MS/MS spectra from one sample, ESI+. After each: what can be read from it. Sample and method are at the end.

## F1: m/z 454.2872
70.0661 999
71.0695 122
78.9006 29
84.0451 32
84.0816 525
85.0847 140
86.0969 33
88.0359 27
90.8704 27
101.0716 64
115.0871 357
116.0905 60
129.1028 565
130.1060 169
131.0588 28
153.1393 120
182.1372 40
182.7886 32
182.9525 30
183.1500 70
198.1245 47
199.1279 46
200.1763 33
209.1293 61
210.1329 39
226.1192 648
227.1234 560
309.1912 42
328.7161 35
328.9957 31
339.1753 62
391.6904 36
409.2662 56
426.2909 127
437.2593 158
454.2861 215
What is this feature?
Likely formula C21H36N6O5 ([M+H]+, ion C21H37N6O5+). What was isolated is the M+1 isotope of that ion. Observed at 5.8 min.

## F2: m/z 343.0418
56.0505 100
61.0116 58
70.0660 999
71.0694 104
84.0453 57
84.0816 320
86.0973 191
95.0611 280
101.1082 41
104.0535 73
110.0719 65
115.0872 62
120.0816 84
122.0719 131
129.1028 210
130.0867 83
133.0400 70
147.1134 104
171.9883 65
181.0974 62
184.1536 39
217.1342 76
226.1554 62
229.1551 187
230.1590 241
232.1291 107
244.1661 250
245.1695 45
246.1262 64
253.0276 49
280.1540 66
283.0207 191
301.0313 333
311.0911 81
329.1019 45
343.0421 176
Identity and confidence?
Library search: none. Formula: undetermined. Precursor loses C2H2O to 301.0313, C2H4O2 to 283.0207. By mass alone: 130.0867 C6H12NO2+, 129.1028 C6H13N2O+, 122.0719 C6H8N3+, 120.0816 C8H10N+, 115.0872 C5H11N2O+, 110.0719 C5H8N3+, 95.0611 C5H7N2+, 86.0973 C5H12N+, 84.0816 C5H10N+, 84.0453 C4H6NO+. Observed at 5.7 min.

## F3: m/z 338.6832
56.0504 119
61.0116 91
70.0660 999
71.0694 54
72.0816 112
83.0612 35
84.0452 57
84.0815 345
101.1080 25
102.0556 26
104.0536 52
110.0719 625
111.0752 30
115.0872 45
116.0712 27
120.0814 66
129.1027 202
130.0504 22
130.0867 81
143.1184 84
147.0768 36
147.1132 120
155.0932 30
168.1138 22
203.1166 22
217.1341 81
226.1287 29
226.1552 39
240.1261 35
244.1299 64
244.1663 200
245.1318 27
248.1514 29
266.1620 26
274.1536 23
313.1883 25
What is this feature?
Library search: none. Formula: undetermined. By mass alone: 130.0867 C6H12NO2+, 129.1027 C6H13N2O+, 120.0814 C8H10N+, 110.0719 C5H8N3+, 84.0815 C5H10N+, 84.0452 C4H6NO+. Observed at 5.9 min.

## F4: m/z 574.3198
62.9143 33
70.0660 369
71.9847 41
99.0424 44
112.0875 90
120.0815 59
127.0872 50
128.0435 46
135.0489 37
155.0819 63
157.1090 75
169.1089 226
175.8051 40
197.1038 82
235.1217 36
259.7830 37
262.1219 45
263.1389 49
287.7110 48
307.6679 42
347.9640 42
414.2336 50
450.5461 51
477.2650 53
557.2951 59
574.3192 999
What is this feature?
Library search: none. Formula: undetermined. Precursor loses NH3 to 557.2951. By mass alone: 169.1089 C7H13N4O+, 157.1090 C6H13N4O+, 155.0819 C7H11N2O2+, 127.0872 C6H11N2O+, 120.0815 C8H10N+, 112.0875 C5H10N3+. Observed at 5.7 min.

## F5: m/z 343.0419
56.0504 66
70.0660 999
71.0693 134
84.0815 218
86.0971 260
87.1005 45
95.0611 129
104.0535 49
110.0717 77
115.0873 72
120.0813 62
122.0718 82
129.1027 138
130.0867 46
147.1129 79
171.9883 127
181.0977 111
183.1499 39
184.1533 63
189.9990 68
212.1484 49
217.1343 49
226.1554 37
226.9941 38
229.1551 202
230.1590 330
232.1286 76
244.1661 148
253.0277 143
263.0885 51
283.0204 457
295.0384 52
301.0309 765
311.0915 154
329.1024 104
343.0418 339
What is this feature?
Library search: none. Formula: undetermined. Precursor loses C2H2O to 301.0309, C2H4O2 to 283.0204. By mass alone: 129.1027 C6H13N2O+, 122.0718 C6H8N3+, 120.0813 C8H10N+, 115.0873 C5H11N2O+, 110.0717 C5H8N3+, 95.0611 C5H7N2+, 86.0971 C5H12N+, 84.0815 C5H10N+. Observed at 6.0 min.

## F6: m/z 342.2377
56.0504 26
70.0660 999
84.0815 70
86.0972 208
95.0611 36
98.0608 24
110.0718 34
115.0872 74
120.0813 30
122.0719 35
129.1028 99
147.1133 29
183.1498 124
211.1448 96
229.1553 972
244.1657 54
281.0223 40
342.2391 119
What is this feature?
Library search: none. Formula: undetermined. By mass alone: 129.1028 C6H13N2O+, 115.0872 C5H11N2O+, 86.0972 C5H12N+, 84.0815 C5H10N+. Observed at 6.0 min.

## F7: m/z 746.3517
66.9315 48
68.9348 55
70.0660 290 C4H8N+
84.9503 53
86.0971 100 C5H12N+
129.1024 68 C6H13N2O+
170.0928 126 C7H12N3O2+
171.9453 51
190.1249 54
195.0768 51 C9H11N2O3+
203.1030 464 C8H15N2O4+
211.1077 46 C10H15N2O3+
218.0968 110
229.0650 214
244.1663 66 C11H22N3O3+
246.0912 999
278.8073 71
283.0934 72
299.1353 92
299.1718 90
300.1191 97
317.1284 917
317.1465 340
430.2118 132 C17H36NO9S+
461.5307 71
512.2260 76
527.2305 79
544.2555 73
553.3076 55
Which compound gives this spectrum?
Tentative composition C30H52N9O11S+. Observed at 6.0 min.

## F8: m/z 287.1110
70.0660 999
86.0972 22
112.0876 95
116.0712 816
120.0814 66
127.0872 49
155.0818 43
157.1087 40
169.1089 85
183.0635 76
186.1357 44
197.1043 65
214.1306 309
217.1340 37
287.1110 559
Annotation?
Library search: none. Formula: undetermined. By mass alone: 169.1089 C7H13N4O+, 120.0814 C8H10N+, 116.0712 C5H10NO2+, 112.0876 C5H10N3+. Observed at 5.7 min.

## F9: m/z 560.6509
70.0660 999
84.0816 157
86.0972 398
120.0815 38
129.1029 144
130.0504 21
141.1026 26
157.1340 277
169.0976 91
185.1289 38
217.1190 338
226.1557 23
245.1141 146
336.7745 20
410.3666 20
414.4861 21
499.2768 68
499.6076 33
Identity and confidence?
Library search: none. Formula: undetermined. By mass alone: 169.0976 C8H13N2O2+, 157.1340 C8H17N2O+, 129.1029 C6H13N2O+, 86.0972 C5H12N+, 84.0816 C5H10N+. Observed at 5.7 min.

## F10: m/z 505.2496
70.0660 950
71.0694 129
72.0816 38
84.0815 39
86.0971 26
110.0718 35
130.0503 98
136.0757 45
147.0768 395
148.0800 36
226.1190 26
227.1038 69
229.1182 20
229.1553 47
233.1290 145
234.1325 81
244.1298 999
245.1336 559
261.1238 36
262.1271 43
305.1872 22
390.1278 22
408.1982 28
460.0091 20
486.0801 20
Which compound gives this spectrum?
The ion is C24H34N5O7+. What was isolated is the M+1 isotope of that ion. Observed at 5.9 min.

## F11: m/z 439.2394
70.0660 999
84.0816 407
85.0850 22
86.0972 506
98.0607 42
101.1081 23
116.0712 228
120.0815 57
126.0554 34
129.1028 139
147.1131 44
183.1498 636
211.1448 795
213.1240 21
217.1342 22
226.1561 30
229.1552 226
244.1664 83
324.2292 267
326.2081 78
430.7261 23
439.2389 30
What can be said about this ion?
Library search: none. Formula: undetermined. By mass alone: 129.1028 C6H13N2O+, 120.0815 C8H10N+, 116.0712 C5H10NO2+, 86.0972 C5H12N+, 84.0816 C5H10N+. Observed at 5.6 min.

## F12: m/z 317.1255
70.0660 191 C4H8N+
81.0456 31
82.0533 38
83.0612 25
84.0451 35
84.0815 106 C5H10N+
86.0972 46 C5H12N+
95.0612 405 C5H7N2+
98.9761 22
102.0919 51 C5H12NO+
103.0955 23
104.8667 20
110.0721 92 C5H8N3+
112.0876 164 C5H10N3+
120.0816 48 C8H10N+
121.0290 229 C7H5O2+
128.0824 920 C5H10N3O+
129.1030 47
131.0689 32
138.0664 23
148.0606 28
177.0968 22
188.0706 24
189.0738 44
190.0503 235 C10H8NO3+
190.2010 23
197.1040 999 C8H13N4O2+
271.1277 33
275.0724 31
285.0595 52
303.0699 50
317.1254 910 C15H17N4O4+ (precursor)
Best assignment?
Tentative composition C15H17N4O4+. Observed at 5.5 min.

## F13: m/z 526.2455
70.0661 240 C4H8N+
73.0363 21
84.0816 310 C5H10N+
110.0719 999 C5H8N3+
115.8905 22
129.1026 150 C6H13N2O+
147.0771 30
155.0929 48 C6H11N4O+
204.1138 26
205.2301 22
231.1263 73
240.1352 34
244.1299 108 C10H18N3O4+
245.1333 46
248.1516 83 C12H18N5O+
266.1619 126 C12H20N5O2+
377.1947 170 C17H25N6O4+
377.9301 30
417.1803 28
517.7365 37
526.2440 149 C22H36N7O6S+ (precursor)
Annotation?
Tentative composition C22H36N7O6S+. Observed at 5.5 min.

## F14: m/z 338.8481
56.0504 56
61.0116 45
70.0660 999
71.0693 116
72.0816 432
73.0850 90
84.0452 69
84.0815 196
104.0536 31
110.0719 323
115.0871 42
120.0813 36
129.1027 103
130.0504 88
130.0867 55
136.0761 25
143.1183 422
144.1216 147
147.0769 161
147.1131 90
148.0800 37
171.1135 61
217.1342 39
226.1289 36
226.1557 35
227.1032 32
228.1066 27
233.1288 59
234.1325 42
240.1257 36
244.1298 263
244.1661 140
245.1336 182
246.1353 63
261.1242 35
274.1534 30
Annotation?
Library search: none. Formula: undetermined. By mass alone: 130.0867 C6H12NO2+, 130.0504 C5H8NO3+, 129.1027 C6H13N2O+, 110.0719 C5H8N3+, 84.0815 C5H10N+, 84.0452 C4H6NO+. Observed at 6.0 min.

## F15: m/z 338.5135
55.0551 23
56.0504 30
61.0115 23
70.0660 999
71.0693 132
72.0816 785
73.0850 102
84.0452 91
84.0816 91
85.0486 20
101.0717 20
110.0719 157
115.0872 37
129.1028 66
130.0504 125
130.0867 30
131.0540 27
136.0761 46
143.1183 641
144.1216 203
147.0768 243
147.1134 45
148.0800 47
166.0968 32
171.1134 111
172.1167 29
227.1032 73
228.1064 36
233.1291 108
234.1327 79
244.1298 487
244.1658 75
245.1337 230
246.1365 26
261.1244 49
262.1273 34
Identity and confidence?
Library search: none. Formula: undetermined. By mass alone: 130.0504 C5H8NO3+, 129.1028 C6H13N2O+, 110.0719 C5H8N3+, 84.0816 C5H10N+, 84.0452 C4H6NO+. Observed at 6.0 min.

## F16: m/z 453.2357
70.0660 627 C4H8N+
72.0817 44 C4H10N+
84.0452 42 C4H6NO+
84.0815 355 C5H10N+
101.0716 84 C4H9N2O+
115.0872 285 C5H11N2O+
116.0712 55 C5H10NO2+
129.1028 443 C6H13N2O+
153.1391 121 C9H17N2+
181.1342 162 C10H17N2O+
183.1499 59 C10H19N2O+
195.1136 72 C10H15N2O2+
198.1243 108 C9H16N3O2+
200.1761 36
209.1292 234 C11H17N2O2+
210.1607 49 C11H20N3O+
212.1400 51 C10H18N3O2+
226.1193 999 C10H16N3O3+
228.1715 62 C11H22N3O2+
292.1660 27
309.1930 67
311.2086 37
338.1715 153 C16H24N3O5+
339.2046 33
342.2510 35
408.2620 42
418.2472 37
425.2874 77
436.2574 133
453.2361 33 C21H33N4O7+ (precursor)
Which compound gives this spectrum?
Likely formula C21H32N4O7 ([M+H]+, ion C21H33N4O7+). Class: Polypeptides. This scan alone may not settle the call. Observed at 5.8 min.

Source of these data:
Source: Pseudomonas fluorescens
Mass spectrometer: Q Exactive
Preparation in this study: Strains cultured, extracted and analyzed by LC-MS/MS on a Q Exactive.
Strain: FW300-N2E3
Project: Tiny Earth JGI strains Batch 1
